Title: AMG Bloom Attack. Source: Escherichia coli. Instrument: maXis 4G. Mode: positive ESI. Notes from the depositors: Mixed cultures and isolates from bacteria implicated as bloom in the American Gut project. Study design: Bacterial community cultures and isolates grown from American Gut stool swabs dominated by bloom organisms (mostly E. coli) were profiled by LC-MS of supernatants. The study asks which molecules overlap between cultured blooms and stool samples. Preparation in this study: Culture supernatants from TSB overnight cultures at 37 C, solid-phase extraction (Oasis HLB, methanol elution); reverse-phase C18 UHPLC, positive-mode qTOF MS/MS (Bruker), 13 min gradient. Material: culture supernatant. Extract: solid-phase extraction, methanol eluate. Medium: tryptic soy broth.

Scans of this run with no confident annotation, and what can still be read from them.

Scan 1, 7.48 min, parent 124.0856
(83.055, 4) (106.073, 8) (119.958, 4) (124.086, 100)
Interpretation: The ion is C6H10N3+. This scan alone may not settle the call.

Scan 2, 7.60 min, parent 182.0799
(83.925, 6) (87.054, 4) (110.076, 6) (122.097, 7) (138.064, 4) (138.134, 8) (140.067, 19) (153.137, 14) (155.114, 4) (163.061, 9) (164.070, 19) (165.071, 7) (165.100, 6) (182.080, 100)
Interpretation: The ion is C9H12NO3+. This scan alone may not settle the call.

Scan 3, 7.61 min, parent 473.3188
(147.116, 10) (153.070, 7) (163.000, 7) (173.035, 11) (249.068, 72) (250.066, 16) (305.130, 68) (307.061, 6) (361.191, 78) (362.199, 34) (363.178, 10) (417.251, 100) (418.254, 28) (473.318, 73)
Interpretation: Likely formula C29H45O3P ([M+H]+, ion C29H46O3P+). Class: Benzene and substituted derivatives.
Chance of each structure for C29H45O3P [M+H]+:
  0.25 CC(C)(C)c1ccc(OP(C)(=O)Oc2ccc(C(C)(C)C)cc2C(C)(C)C)c(C(C)(C)C)c1
  0.14 bis(2,4-ditert-butylphenyl) methyl phosphite, COP(Oc1ccc(C(C)(C)C)cc1C(C)(C)C)Oc1ccc(C(C)(C)C)cc1C(C)(C)C
  0.11 Cc1cc(C(C)(C)C)c(OP(O)Oc2ccc(C(C)(C)C)cc2C(C)(C)C)c(C(C)(C)C)c1
  0.50 other
Peak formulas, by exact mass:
  147.116: C11H15+
  153.070: C12H9+
  173.035: C7H10O3P+
  305.130: C17H22O3P+ (C12H24 lost)
  361.191: C21H30O3P+ (C8H16 lost)
  417.251: C25H38O3P+ (C4H8 lost)
  473.318: C29H46O3P+ precursor

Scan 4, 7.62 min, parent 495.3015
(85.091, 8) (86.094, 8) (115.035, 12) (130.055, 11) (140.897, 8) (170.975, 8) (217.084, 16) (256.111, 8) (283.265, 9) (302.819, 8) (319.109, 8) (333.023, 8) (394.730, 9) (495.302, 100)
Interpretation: The ion is C29H45NaO3P+. This ion alone may not settle the call.

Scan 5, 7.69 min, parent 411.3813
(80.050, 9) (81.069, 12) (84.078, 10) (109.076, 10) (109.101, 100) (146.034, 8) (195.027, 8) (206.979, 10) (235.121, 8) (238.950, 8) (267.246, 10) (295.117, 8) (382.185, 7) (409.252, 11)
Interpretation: The ion is C26H51O3+. This scan alone may not settle the call.
Peak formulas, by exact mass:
  81.069: C6H9+
  109.101: C8H13+

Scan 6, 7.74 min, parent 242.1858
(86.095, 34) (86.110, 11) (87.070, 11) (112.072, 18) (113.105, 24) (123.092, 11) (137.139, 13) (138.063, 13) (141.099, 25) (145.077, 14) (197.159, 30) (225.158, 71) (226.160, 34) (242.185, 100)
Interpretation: Ion formula probably C12H24N3O2+. This scan alone may not settle the call.

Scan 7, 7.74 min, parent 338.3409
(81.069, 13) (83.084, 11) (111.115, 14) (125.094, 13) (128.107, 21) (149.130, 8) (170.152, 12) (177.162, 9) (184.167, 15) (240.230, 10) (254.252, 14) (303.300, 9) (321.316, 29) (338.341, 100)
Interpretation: Likely the lipid FA 22:1 amide (C22H43NO, [M+H]+).

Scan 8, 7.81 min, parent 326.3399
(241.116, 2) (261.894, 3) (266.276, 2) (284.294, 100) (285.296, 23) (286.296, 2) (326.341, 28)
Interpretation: Likely formula C21H43NO ([M+H]+, ion C21H44NO+). This scan alone may not settle the call.
Chance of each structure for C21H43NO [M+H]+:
  0.39 N-propan-2-yloctadecanamide, CCCCCCCCCCCCCCCCCC(=O)NC(C)C
  0.61 other
Peak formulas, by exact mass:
  284.294: C18H38NO+ (C3H6 lost)
  326.341: C21H44NO+ precursor

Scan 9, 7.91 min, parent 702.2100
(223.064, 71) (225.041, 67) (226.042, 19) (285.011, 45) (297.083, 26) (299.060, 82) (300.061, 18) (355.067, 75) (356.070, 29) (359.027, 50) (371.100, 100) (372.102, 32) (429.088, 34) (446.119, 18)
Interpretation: Reads as siloxane background ion.

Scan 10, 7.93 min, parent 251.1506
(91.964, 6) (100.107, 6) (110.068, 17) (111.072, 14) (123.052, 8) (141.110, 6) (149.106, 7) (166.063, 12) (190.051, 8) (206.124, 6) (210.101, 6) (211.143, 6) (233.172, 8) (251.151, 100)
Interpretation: Ion formula probably C12H19N4O2+. This scan alone may not settle the call.

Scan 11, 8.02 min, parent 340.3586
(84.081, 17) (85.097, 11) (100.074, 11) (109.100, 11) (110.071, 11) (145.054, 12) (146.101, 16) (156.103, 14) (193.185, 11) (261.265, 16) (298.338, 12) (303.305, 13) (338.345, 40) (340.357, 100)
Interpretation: Ion formula probably C22H46NO+. This scan alone may not settle the call.

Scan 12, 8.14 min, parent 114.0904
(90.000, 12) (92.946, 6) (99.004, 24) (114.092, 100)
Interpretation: Ion formula probably C6H12NO+. This scan alone may not settle the call.

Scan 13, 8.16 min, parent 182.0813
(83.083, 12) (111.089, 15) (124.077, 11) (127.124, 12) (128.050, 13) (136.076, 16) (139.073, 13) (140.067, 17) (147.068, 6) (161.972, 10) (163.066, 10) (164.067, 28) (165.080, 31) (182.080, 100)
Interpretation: Likely formula C9H11NO3 ([M+H]+, ion C9H12NO3+).

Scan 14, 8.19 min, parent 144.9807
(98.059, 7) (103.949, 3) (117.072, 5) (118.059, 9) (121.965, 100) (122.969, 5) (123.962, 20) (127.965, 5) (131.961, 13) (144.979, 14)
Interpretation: Reads as inorganic or metal-containing ion.

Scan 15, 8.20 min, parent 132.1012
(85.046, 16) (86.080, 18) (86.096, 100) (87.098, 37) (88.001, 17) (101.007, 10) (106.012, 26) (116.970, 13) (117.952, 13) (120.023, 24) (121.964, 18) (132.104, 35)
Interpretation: Likely formula C6H13NO2 ([M+H]+, ion C6H14NO2+). Some main peaks are unassigned, so the spectrum may be mixed.

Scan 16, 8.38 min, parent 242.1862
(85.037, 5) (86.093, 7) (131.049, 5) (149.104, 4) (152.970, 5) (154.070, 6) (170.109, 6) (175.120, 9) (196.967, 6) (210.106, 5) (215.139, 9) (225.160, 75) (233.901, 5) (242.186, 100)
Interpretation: Ion formula probably C12H24N3O2+. This scan alone may not settle the call.
Peak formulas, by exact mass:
  131.049: C9H7O+ (C3H17N3O lost)
  225.160: C12H21N2O2+ (NH3 lost)
  242.186: C12H24N3O2+ precursor

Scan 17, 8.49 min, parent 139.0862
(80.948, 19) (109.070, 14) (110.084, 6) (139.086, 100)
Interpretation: Ion formula probably C7H11N2O+.

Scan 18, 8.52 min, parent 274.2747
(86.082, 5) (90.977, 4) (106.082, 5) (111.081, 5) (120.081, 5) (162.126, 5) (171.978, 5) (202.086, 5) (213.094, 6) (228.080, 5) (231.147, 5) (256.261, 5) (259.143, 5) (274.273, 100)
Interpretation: The ion is C16H36NO2+. This scan alone may not settle the call.

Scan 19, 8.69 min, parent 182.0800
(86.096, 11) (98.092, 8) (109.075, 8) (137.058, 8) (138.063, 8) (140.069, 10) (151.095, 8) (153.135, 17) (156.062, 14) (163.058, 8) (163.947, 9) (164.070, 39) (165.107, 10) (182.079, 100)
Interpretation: The ion is C9H12NO3+. This scan alone may not settle the call.

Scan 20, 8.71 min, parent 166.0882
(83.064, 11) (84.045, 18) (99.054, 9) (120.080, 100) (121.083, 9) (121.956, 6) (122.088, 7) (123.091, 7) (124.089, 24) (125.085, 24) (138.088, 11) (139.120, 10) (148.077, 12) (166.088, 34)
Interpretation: Tentatively Phenylalanine, NC(Cc1ccccc1)C(=O)O (C9H11NO2, [M+H]+). This scan alone may not settle the call.
Chance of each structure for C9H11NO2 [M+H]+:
  0.64 Phenylalanine, NC(Cc1ccccc1)C(=O)O
  0.36 other
Peak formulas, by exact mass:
  84.045: C4H6NO+ (C5H6O lost)
  120.080: C8H10N+ (CH2O2 lost)
  148.077: C9H10NO+ (H2O lost)

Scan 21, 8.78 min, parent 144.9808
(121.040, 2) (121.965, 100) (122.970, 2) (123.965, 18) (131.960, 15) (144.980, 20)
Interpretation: Reads as inorganic or metal-containing ion.

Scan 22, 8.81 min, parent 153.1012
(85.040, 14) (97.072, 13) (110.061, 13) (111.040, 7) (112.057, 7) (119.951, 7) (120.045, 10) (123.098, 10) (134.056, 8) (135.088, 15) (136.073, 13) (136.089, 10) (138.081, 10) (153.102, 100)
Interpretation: Ion formula probably C8H13N2O+. This scan alone may not settle the call.

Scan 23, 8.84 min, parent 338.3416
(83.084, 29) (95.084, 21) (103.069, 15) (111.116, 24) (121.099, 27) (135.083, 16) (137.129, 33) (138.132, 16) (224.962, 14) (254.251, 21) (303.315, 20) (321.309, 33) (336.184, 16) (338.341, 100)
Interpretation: The ion is C22H44NO+. This scan alone may not settle the call.

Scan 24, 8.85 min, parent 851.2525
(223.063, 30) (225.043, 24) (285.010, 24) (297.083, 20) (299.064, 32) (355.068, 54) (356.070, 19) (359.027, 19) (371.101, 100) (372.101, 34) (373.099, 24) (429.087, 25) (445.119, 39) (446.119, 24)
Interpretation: Reads as siloxane background ion.

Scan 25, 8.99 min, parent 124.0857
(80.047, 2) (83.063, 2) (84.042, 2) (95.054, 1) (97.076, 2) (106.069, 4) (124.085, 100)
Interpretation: The ion is C6H10N3+. This scan alone may not settle the call.

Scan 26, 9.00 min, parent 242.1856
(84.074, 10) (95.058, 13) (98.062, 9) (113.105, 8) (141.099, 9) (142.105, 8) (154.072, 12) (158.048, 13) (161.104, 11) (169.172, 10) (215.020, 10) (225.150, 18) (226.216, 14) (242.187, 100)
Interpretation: Ion formula probably C12H24N3O2+. This scan alone may not settle the call.

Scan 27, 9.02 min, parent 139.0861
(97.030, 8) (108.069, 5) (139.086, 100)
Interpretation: The ion is C7H11N2O+. This scan alone may not settle the call.

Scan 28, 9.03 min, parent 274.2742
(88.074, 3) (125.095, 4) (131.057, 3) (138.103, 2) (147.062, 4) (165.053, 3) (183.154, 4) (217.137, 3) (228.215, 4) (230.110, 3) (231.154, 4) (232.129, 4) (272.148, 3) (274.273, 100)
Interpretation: The ion is C16H36NO2+. This scan alone may not settle the call.

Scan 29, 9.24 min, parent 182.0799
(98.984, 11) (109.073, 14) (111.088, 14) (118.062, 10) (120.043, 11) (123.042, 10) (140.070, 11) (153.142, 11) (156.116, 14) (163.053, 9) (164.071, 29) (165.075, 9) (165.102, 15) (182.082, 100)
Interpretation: Ion formula probably C9H12NO3+. This scan alone may not settle the call.
